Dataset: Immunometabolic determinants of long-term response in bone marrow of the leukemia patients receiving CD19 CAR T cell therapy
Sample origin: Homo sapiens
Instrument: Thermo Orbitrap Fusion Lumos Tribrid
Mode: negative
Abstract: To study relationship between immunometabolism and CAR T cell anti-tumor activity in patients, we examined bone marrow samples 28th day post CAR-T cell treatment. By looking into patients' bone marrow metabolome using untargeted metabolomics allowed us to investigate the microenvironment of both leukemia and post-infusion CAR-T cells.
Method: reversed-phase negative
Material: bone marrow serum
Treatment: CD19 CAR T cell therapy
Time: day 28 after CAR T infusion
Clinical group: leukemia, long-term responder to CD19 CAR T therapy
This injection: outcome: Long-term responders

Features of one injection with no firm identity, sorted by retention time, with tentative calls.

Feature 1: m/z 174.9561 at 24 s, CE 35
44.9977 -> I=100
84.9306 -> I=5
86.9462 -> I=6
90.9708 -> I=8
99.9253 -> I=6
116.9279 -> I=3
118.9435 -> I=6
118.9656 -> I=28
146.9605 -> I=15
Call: Likely inorganic or metal-containing ion. Confidence 0.80.

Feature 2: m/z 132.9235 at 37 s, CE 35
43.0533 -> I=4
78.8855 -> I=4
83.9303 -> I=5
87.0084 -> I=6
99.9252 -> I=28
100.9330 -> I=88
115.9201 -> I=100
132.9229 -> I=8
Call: Likely inorganic or metal-containing ion. Confidence 0.80.

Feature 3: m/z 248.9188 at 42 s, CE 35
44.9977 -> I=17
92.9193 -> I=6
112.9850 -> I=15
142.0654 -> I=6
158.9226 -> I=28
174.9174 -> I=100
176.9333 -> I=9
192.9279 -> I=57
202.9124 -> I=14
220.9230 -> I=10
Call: Likely inorganic or metal-containing ion. Confidence 0.80.

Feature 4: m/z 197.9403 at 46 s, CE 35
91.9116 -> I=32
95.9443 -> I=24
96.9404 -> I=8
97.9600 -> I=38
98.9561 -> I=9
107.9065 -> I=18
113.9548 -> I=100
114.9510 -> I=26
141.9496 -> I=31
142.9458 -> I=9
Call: Likely inorganic or metal-containing ion. Confidence 0.80.

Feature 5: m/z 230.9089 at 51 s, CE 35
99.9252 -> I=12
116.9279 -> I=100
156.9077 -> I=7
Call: Likely inorganic or metal-containing ion. Confidence 0.80.

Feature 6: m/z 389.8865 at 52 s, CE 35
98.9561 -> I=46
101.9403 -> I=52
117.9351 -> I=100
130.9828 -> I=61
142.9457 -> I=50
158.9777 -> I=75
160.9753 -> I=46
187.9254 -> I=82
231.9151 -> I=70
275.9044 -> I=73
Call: Likely inorganic or metal-containing ion. Confidence 0.80.

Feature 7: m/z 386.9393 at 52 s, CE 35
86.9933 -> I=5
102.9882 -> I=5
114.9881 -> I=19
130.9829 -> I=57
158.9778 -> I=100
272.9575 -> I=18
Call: Likely inorganic or metal-containing ion. Confidence 0.80.

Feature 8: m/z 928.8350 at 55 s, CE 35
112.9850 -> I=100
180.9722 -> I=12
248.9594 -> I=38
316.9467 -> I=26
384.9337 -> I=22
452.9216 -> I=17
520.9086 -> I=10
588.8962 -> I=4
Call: Likely salt cluster ion: C14H10O24F6Na11-. Confidence 0.85.

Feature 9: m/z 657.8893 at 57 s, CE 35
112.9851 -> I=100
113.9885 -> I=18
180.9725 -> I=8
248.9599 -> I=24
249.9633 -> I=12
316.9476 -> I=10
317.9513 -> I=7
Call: Likely inorganic or metal-containing ion. Confidence 0.80.

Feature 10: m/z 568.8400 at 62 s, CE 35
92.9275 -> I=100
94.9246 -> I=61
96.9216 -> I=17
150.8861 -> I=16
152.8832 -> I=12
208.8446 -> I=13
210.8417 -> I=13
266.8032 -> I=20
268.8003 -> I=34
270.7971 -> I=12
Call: Likely inorganic or metal-containing ion. Confidence 0.80. The spectrum may be mixed.

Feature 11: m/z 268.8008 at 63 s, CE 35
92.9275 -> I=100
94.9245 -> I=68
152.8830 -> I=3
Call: Likely inorganic or metal-containing ion. Confidence 0.80.

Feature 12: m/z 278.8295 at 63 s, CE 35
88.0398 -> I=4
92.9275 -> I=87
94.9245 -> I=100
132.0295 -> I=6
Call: Likely inorganic or metal-containing ion. Confidence 0.80.

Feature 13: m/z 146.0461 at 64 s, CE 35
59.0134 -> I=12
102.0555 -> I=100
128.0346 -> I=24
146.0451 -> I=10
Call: Likely glutamic acid, NC(CCC(=O)O)C(=O)O or a close isomer (C5H9NO4, [M-H]-). Class: Carboxylic acids and derivatives. Confidence 0.84.
Annotated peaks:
- 59.0134 = C2H3O2- (loss of C3H5NO2)
- 102.0555 = C4H8NO2- (loss of CO2)
- 128.0346 = C5H6NO3- (loss of H2O)
- 146.0451 = precursor
Structure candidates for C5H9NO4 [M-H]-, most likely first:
- glutamic acid, NC(CCC(=O)O)C(=O)O, p=47%
- none of these, p=53%

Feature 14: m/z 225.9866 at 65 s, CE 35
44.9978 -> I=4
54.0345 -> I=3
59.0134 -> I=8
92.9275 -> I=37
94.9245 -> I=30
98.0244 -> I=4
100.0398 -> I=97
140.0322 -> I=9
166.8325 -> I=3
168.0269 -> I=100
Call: Formula: undetermined. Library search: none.

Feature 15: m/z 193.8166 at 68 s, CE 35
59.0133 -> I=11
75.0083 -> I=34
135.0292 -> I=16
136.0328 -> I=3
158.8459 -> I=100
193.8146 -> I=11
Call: Formula: undetermined. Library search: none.

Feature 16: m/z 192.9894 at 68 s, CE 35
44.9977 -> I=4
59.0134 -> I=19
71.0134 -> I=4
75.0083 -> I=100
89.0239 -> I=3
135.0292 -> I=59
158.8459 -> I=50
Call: Formula: undetermined. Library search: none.

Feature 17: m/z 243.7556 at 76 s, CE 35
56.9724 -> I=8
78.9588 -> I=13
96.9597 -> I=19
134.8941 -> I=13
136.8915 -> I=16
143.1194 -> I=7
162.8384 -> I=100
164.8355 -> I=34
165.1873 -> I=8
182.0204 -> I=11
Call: Likely inorganic or metal-containing ion. Confidence 0.80.

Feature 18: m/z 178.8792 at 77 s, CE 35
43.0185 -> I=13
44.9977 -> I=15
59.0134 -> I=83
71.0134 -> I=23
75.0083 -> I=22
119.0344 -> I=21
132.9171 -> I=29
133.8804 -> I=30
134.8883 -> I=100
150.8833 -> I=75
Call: Likely inorganic or metal-containing ion. A better scan would help confirm this. Confidence 0.78.

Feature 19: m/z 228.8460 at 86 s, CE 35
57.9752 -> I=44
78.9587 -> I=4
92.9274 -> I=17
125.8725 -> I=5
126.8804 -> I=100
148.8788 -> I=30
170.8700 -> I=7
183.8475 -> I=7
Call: Likely inorganic or metal-containing ion. Confidence 0.80.

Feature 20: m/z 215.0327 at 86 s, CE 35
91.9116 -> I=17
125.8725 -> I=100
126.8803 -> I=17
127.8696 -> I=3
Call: Likely inorganic or metal-containing ion. Confidence 0.80.

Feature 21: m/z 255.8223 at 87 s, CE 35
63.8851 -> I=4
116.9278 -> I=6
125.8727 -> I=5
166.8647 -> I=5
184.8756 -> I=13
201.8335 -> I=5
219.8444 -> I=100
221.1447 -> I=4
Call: Likely inorganic or metal-containing ion. Confidence 0.80.

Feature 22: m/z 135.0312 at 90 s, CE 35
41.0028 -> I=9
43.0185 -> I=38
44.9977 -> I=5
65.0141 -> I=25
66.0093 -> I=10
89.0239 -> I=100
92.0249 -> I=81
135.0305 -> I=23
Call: The ion is C5H3N4O-.

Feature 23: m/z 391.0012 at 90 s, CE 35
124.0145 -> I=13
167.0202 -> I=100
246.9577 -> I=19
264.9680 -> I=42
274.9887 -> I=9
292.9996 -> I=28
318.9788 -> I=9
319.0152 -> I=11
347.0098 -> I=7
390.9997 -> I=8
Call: Likely inorganic or metal-containing ion. A better scan would help confirm this. Confidence 0.78.

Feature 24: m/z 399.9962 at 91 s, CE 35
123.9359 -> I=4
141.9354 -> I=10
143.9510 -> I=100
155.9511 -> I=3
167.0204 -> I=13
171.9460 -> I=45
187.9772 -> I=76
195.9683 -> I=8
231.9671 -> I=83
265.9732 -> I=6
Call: Likely inorganic or metal-containing ion. Confidence 0.80.

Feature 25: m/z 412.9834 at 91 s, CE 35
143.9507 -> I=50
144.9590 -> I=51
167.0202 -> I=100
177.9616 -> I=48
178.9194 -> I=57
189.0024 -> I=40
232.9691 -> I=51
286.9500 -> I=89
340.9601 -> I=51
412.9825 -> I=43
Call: Likely inorganic or metal-containing ion. Confidence 0.65.

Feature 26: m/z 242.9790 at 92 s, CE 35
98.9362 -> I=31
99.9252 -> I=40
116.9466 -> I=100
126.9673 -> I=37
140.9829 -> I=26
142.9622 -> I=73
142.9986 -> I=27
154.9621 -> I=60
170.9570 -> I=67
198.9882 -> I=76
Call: Likely inorganic or metal-containing ion. Confidence 0.65.

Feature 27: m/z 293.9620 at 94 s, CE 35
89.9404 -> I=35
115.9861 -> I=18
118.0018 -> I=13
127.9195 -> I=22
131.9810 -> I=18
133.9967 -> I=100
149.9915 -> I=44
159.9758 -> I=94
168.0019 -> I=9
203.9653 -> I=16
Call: Likely inorganic or metal-containing ion. Confidence 0.80.

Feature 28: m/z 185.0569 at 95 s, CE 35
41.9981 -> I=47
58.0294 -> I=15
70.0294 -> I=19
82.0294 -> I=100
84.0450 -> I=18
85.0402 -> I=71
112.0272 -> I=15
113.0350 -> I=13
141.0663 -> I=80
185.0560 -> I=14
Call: Tentatively Pyroglutamylglycine, O=C(O)CNC(=O)C1CCC(O)=N1 or a related isomer (C7H10N2O4, [M-H]-). Class: Carboxylic acids and derivatives. Confidence 0.58.
Annotated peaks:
- 41.9981 = CNO-
- 58.0294 = C2H4NO-
- 70.0294 = C3H4NO-
- 82.0294 = C4H4NO-
- 84.0450 = C4H6NO-
- 85.0402 = C3H5N2O-
- 112.0272 = C4H4N2O2-•
- 113.0350 = C4H5N2O2- (loss of C3H4O2)
- 141.0663 = C6H9N2O2- (loss of CO2)
- 185.0560 = precursor
Structure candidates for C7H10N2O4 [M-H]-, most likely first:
- Pyroglutamylglycine, O=C(O)CNC(=O)C1CCC(O)=N1, p=30%
- none of these, p=70%

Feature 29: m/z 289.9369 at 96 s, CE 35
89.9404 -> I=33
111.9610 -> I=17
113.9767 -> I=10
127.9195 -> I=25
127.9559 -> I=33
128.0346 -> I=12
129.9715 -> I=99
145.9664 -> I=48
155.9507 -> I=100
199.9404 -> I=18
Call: Likely inorganic or metal-containing ion. Confidence 0.80.

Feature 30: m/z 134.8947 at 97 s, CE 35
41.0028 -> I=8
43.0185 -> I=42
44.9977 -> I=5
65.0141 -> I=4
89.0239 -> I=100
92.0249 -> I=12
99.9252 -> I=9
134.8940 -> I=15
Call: Formula: undetermined. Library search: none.

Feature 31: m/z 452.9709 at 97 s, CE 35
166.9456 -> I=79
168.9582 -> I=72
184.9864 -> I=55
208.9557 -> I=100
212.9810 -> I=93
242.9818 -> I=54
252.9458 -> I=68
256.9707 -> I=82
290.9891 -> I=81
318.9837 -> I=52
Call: Likely inorganic or metal-containing ion. Confidence 0.80.

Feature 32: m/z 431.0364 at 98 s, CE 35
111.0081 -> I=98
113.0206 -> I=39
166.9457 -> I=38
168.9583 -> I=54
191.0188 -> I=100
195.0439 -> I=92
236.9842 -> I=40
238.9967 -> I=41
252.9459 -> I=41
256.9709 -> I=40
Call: Formula: undetermined. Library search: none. The spectrum may be mixed.

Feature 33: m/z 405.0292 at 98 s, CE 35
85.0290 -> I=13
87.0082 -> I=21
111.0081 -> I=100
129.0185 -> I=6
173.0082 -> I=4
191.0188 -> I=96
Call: Formula candidates: C18H13O9S- (97% of fragment height). The first would be C18H14O9S as [M-H]-. Assuming C18H13O9S-: peaks explained: 191.0188 C6H7O7-, 173.0082 C6H5O6-, 129.0185 C5H5O4-, 111.0081 C5H3O3-, 87.0082 C3H3O3-, 85.0290 C4H5O2-. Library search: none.

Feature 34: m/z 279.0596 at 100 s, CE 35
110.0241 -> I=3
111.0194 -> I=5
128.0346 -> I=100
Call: Best ion formula, uncertain: C10H12N2NaO6-. Another ion of the same compound would help confirm this. Confidence 0.70. The spectrum may be mixed.
Annotated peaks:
- 111.0194 = C4H3N2O2-
- 128.0346 = C5H6NO3-
